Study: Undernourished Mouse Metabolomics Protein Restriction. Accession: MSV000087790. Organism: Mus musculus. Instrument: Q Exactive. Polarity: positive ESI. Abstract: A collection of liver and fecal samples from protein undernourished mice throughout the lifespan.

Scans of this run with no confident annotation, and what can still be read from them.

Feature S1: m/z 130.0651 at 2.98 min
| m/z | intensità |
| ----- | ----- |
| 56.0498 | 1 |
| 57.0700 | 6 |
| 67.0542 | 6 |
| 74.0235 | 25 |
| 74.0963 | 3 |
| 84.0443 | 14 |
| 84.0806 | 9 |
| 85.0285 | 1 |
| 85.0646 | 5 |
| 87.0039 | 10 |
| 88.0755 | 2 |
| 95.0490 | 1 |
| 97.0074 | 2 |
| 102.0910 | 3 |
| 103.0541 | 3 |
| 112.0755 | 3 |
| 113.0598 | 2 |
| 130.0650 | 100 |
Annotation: Ion formula probably C9H8N+. May be an in-source fragment.

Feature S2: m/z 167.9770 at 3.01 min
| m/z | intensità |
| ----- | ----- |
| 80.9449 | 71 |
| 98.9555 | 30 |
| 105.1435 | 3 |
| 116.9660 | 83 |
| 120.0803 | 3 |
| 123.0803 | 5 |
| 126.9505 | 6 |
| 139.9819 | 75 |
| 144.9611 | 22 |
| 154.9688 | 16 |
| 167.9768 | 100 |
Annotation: Reads as inorganic or metal-containing ion.

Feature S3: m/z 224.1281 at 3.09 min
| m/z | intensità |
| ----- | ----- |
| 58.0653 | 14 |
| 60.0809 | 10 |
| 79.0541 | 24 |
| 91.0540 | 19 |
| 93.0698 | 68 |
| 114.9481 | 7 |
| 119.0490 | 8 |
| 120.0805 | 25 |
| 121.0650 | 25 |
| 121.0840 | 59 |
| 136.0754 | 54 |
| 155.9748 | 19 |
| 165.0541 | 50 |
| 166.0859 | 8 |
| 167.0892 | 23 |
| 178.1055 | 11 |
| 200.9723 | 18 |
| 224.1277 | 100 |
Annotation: Ion formula probably C12H18NO3+.
Fragment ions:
58.0653 C3H8N+ loss of C9H10O3
60.0809 C3H10N+ loss of C9H8O3
79.0541 C6H7+ loss of C6H11NO3
91.0540 C7H7+ loss of C5H11NO3
93.0698 C7H9+ loss of C5H9NO3
119.0490 C8H7O+ loss of C4H11NO2
120.0805 C8H10N+ loss of C4H8O3
121.0650 C8H9O+ loss of C4H9NO2
136.0754 C8H10NO+ loss of C4H8O2
165.0541 C9H9O3+ loss of C3H9N
166.0859 C9H12NO2+ loss of C3H6O
224.1277 C12H18NO3+ (precursor)
